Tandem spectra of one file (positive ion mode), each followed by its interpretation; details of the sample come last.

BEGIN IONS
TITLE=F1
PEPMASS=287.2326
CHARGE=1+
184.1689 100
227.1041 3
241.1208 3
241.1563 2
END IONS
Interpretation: Best ion formula, uncertain: C15H31N2O3+. Likely class: Carboxylic acids and derivatives. RT = 287 s.
Peak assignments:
- m/z 184.1689 C11H22NO+
Candidates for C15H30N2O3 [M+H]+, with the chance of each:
- carboxymethyl-dimethyl-[3-(octanoylamino)propyl]azanium, CCCCCCCC(=O)NCCC[N+](C)(C)CC(=O)[O-] 0.49
- not listed 0.51

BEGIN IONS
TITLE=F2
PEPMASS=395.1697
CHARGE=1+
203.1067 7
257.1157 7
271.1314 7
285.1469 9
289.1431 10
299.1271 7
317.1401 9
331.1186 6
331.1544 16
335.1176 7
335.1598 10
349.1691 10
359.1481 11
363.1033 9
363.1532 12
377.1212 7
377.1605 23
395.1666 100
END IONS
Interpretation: Likely formula C20H26O8 ([M+H]+, ion C20H27O8+). RT = 288 s

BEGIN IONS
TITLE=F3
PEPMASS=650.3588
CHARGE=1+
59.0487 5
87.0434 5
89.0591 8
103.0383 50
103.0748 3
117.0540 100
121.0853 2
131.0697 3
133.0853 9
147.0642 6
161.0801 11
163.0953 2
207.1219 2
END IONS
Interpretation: Likely COC(=O)COCCOCCOCCOCCOCCOCCOCCOCCOCCOCCOCCOCC(=O)O (C27H52O16, [M+NH4]+). RT = 289 s.
Peak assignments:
- m/z 59.0487 C3H7O+
- m/z 87.0434 C4H7O2+
- m/z 89.0591 C4H9O2+
- m/z 103.0383 C4H7O3+
- m/z 117.0540 C5H9O3+ from *CCOCC(=O)OC
- m/z 133.0853 C6H13O3+
- m/z 147.0642 C6H11O4+
- m/z 161.0801 C7H13O4+ from *CCOCCOCC(=O)OC
Candidates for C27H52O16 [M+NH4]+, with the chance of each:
- COC(=O)COCCOCCOCCOCCOCCOCCOCCOCCOCCOCCOCCOCC(=O)O 0.71
- not listed 0.29

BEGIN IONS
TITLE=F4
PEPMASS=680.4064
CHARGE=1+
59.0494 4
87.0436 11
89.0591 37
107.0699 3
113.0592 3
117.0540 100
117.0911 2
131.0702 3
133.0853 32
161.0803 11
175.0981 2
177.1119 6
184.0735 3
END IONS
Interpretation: Tentatively COC(=O)COCCOCCOCCOCCOCCOCCOCCOCCOCCOCCOCCOCCOCCO (C29H58O16, [M+NH4]+). RT = 293 s.
Peak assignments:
- m/z 59.0494 C3H7O+
- m/z 87.0436 C4H7O2+
- m/z 89.0591 C4H9O2+
- m/z 117.0540 C5H9O3+
- m/z 133.0853 C6H13O3+
- m/z 161.0803 C7H13O4+
- m/z 177.1119 C8H17O4+
Candidates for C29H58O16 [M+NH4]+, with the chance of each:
- COC(=O)COCCOCCOCCOCCOCCOCCOCCOCCOCCOCCOCCOCCOCCO 0.69
- O=C(O)CCOCCOCCOCCOCCOCCOCCOCCOCCOCCOCCOCCOCCOCCO 0.03
- not listed 0.28

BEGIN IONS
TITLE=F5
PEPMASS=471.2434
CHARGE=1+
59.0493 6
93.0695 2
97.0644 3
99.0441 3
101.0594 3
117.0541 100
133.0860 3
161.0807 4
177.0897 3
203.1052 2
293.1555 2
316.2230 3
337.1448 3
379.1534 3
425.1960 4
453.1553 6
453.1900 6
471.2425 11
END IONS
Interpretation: Likely formula C20H38O12 ([M+H]+, ion C20H39O12+). RT = 296 s.
Peak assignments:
- m/z 59.0493 C3H7O+
- m/z 117.0541 C5H9O3+
- m/z 161.0807 C7H13O4+
- m/z 471.2425 C20H39O12+ (precursor)
Candidates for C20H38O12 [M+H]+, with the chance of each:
- COC(=O)COCCOCCOCCOCCOCCOCCOCCOCC(=O)OC 0.39
- O=C(O)CCOCCOCCOCCOCCOCCOCCOCCOCCC(=O)O 0.25
- not listed 0.36

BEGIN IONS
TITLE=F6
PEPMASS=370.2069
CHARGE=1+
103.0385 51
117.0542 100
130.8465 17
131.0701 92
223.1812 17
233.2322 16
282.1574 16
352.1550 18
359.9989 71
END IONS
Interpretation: Likely formula C15H28O9 ([M+NH4]+, ion C15H32NO9+). Likely class: Carboxylic acids and derivatives. A better scan would help confirm this. RT = 300 s.
Peak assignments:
- m/z 103.0385 C4H7O3+
- m/z 117.0542 C5H9O3+
- m/z 131.0701 C6H11O3+
Candidates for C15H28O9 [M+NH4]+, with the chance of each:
- COC(=O)CCOCCOCCOCCOCCOCCC(=O)O 0.15
- CCOC(=O)COCCOCCOCCOCCOCC(=O)OC (in silico) 0.13
- COC(=O)CCOCCOCCOCCOCCOCC(=O)OC 0.07
- not listed 0.65

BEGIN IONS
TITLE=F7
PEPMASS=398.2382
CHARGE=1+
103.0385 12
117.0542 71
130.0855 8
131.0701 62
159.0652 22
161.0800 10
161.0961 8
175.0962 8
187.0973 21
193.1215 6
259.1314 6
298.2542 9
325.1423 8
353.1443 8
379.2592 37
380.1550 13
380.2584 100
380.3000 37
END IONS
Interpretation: Composition C17H36NO9+; not identified further. A better scan would help confirm this. RT = 301 s

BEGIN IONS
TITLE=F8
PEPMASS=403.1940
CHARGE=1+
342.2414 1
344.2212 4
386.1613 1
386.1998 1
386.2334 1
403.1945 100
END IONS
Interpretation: Best ion formula, uncertain: C17H32NaO9+. A better scan would help confirm this. RT = 302 s

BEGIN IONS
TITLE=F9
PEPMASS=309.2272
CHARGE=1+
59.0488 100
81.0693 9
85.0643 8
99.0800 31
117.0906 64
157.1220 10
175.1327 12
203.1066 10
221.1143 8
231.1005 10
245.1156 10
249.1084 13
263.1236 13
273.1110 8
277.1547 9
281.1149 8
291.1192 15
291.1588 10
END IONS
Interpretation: Tentatively PPG (5), CC(O)COC(C)COC(C)COC(C)COC(C)CO (C15H32O6, [M+H]+). RT = 302 s.
Peak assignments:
- m/z 59.0488 C3H7O+
- m/z 81.0693 C6H9+
- m/z 85.0643 C5H9O+
- m/z 99.0800 C6H11O+
- m/z 117.0906 C6H13O2+
- m/z 157.1220 C9H17O2+
- m/z 175.1327 C9H19O3+
Candidates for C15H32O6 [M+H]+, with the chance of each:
- PPG (5), CC(O)COC(C)COC(C)COC(C)COC(C)CO 0.52
- CC(O)COC(C)COCC(C)OCC(C)OCC(C)O 0.08
- not listed 0.40

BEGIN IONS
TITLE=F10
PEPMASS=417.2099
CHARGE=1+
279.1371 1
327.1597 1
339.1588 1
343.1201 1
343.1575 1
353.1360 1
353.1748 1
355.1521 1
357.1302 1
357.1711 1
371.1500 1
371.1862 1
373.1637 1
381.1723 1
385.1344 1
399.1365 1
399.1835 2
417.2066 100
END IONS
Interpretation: Composition C18H34NaO9+; not identified further. Another ion of the same compound would help confirm this. RT = 302 s

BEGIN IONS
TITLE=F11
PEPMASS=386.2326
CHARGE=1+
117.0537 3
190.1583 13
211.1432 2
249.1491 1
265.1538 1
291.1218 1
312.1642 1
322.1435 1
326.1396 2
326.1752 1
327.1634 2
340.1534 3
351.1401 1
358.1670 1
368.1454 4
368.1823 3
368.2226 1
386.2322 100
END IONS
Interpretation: Best ion formula, uncertain: C23H32NO4+. RT = 303 s

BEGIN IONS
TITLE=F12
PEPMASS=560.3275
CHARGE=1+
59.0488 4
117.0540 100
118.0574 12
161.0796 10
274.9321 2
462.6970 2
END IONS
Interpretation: Likely formula C24H46O13 ([M+NH4]+, ion C24H50NO13+). A better scan would help confirm this. RT = 304 s.
Peak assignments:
- m/z 59.0488 C3H7O+
- m/z 117.0540 C5H9O3+
- m/z 161.0796 C7H13O4+
Candidates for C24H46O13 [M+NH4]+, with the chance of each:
- CCOC(=O)CCOCCOCCOCCOCCOCCOCCOCCOCCOCC(=O)OC 0.09
- COC(=O)CCCOCCOCCOCCOCCOCCOCCOCCOCCOCC(=O)OC (in silico) 0.04
- COC(=O)COCCOCCOCCOCCOCCOCCOCCOCCOCCOCC(C)=O (in silico) 0.03
- not listed 0.84

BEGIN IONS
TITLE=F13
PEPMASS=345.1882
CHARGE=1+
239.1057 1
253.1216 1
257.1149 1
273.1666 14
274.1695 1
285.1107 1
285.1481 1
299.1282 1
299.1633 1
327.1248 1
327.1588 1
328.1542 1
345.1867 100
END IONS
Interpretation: Likely formula C15H30O7 ([M+Na]+, ion C15H30NaO7+). A better scan would help confirm this. RT = 306 s.
Peak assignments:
- m/z 273.1666 C12H26NaO5+ loss of C3H4O2
- m/z 345.1867 C15H30NaO7+ (precursor)
Candidates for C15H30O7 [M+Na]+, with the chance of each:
- CCCCOCCOCCOCCOCCOCCC(=O)O 0.38
- not listed 0.62

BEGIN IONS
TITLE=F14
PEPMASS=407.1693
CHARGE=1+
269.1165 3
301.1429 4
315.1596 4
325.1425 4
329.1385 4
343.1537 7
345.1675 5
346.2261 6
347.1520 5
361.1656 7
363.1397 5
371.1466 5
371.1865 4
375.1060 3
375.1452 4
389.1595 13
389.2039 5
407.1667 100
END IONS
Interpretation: Likely formula C21H26O8 ([M+H]+, ion C21H27O8+). RT = 308 s

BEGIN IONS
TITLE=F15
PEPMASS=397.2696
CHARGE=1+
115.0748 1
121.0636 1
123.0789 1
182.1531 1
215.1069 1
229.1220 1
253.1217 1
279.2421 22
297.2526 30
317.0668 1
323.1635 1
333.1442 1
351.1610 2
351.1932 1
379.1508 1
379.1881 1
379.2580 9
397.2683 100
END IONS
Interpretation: Best ion formula, uncertain: C21H37N2O5+. RT = 316 s.
Peak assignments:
- m/z 115.0748 C6H11O2+
- m/z 279.2421 C17H31N2O+
- m/z 297.2526 C17H33N2O2+
- m/z 379.2580 C21H35N2O4+ loss of H2O
- m/z 397.2683 C21H37N2O5+ (precursor)

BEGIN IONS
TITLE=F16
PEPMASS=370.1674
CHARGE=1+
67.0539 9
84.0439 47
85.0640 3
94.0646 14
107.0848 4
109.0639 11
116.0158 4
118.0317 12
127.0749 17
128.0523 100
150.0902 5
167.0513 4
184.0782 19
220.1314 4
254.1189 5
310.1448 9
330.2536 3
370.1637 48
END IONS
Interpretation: Likely formula C18H27NO5S ([M+H]+, ion C18H28NO5S+). RT = 318 s.
Peak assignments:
- m/z 67.0539 C5H7+
- m/z 84.0439 C4H6NO+
- m/z 94.0646 C6H8N+
- m/z 109.0639 C7H9O+
- m/z 116.0158 C4H6NOS+
- m/z 118.0317 C4H8NOS+
- m/z 127.0749 C7H11O2+
- m/z 128.0523 C6H10NS+
- m/z 150.0902 C9H12NO+
- m/z 167.0513 C9H11OS+
- m/z 184.0782 C9H14NOS+
- m/z 370.1637 C18H28NO5S+ (precursor)

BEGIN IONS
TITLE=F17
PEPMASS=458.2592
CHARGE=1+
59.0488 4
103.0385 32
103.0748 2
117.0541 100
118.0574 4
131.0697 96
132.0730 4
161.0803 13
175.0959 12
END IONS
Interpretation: Tentatively COC(=O)CCOCCOCCOCCOCCOCCOCCOCC(=O)OC or a related isomer (C19H36O11, [M+NH4]+). Likely class: Carboxylic acids and derivatives. RT = 321 s.
Peak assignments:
- m/z 103.0385 C4H7O3+
- m/z 117.0541 C5H9O3+
- m/z 131.0697 C6H11O3+
- m/z 161.0803 C7H13O4+
- m/z 175.0959 C8H15O4+
Candidates, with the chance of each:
- NOCCOCCOCCOCCOCCOCCOCCOCCOCCC(=O)O as [M+H]+ 0.11
- COC(=O)CCOCCOCCOCCOCCOCCOCCOCC(=O)OC as [M+NH4]+ 0.04
- not listed 0.85

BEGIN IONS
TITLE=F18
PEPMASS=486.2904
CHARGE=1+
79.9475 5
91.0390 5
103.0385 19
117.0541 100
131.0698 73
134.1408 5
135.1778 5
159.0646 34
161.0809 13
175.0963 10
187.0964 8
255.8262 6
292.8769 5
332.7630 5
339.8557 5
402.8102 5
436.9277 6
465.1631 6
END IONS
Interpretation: Likely formula C21H40O11 ([M+NH4]+, ion C21H44NO11+). A better scan would help confirm this. RT = 322 s.
Peak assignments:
- m/z 91.0390 C3H7O3+
- m/z 103.0385 C4H7O3+
- m/z 117.0541 C5H9O3+
- m/z 131.0698 C6H11O3+
- m/z 159.0646 C7H11O4+
- m/z 161.0809 C7H13O4+
- m/z 175.0963 C8H15O4+
- m/z 187.0964 C9H15O4+

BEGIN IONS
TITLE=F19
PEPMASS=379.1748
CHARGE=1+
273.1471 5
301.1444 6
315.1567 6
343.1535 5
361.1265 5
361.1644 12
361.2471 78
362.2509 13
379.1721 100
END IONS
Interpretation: Likely formula C20H26O7 ([M+H]+, ion C20H27O7+). RT = 325 s

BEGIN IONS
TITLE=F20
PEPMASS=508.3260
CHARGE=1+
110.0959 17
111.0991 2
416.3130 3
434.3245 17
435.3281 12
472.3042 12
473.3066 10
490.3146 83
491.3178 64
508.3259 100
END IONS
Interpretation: Likely formula C28H45NO7 ([M+H]+, ion C28H46NO7+). RT = 327 s.
Peak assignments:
- m/z 110.0959 C7H12N+
- m/z 434.3245 C26H44NO4+ loss of C2H2O3
- m/z 472.3042 C28H42NO5+ loss of 2 H2O
- m/z 490.3146 C28H44NO6+ loss of H2O
- m/z 508.3259 C28H46NO7+ (precursor)

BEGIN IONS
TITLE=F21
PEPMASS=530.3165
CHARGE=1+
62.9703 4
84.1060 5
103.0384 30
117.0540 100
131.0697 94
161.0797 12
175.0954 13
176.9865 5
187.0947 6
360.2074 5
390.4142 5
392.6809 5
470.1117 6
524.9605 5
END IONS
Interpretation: Likely formula C23H44O12 ([M+NH4]+, ion C23H48NO12+). RT = 330 s.
Peak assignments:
- m/z 103.0384 C4H7O3+
- m/z 117.0540 C5H9O3+
- m/z 131.0697 C6H11O3+
- m/z 161.0797 C7H13O4+
- m/z 175.0954 C8H15O4+
- m/z 176.9865 CH5O10+
Candidates, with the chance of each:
- COC(=O)COCCOCCOCCOCCOCCOCCOCCOCC(=O)OC(C)(C)C as [M+NH4]+ 0.16
- CCOC(=O)CCOCCOCCOCCOCCOCCOCCOCCOCCC(=O)OC as [M+NH4]+ 0.08
- NCCOCCOCCOCCOCCOCCOCCOCCOCCOCCOCCC(=O)O as [M+H]+ 0.06
- COC(=O)COCCOCCOCCOCCOCCOCCOCCOCCOCCOCCN as [M+H]+ 0.05
- C=COCCOCCOCCOCCOCCOCCOCCOCCOCCOCC(=O)OC as [M+NH4]+ 0.03
- not listed 0.62

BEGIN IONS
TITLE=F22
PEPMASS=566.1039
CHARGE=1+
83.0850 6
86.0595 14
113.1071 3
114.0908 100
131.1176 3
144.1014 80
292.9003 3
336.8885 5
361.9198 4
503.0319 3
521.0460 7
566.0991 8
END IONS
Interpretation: Low-mass fragments fit 144.1014 C7H14NO2+, 114.0908 C6H12NO+, 86.0595 C4H8NO+, 83.0850 C6H11+. No confident formula. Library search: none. RT = 330 s

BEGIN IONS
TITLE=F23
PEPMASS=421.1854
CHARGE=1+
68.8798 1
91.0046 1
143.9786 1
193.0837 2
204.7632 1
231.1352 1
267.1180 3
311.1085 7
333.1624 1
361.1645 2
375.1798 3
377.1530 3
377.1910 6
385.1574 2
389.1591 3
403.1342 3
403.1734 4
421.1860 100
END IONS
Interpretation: Best ion formula, uncertain: C22H29O8+. RT = 334 s

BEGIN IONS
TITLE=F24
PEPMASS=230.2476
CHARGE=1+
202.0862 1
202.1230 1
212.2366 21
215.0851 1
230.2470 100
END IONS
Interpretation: Likely formula C14H31NO ([M+H]+, ion C14H32NO+). RT = 336 s.
Peak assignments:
- m/z 212.2366 C14H30N+ loss of H2O
- m/z 230.2470 C14H32NO+ (precursor)
Candidates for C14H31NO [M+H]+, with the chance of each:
- 14-aminotetradecan-1-ol, NCCCCCCCCCCCCCCO 0.28
- 12-(dimethylamino)dodecan-6-ol, CCCCCC(O)CCCCCCN(C)C 0.09
- 1-(dimethylamino)dodecan-2-ol, CCCCCCCCCCC(O)CN(C)C 0.03
- not listed 0.60

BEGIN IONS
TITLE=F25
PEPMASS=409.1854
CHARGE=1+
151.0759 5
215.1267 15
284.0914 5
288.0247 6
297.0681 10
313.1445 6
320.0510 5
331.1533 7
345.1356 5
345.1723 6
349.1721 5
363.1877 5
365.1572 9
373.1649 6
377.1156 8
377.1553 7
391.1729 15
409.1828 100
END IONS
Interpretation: Likely formula C21H28O8 ([M+H]+, ion C21H29O8+). RT = 336 s

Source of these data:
Source given for the study: environmental samples
Mass spectrometer: LTQ Orbitrap Elite
Material: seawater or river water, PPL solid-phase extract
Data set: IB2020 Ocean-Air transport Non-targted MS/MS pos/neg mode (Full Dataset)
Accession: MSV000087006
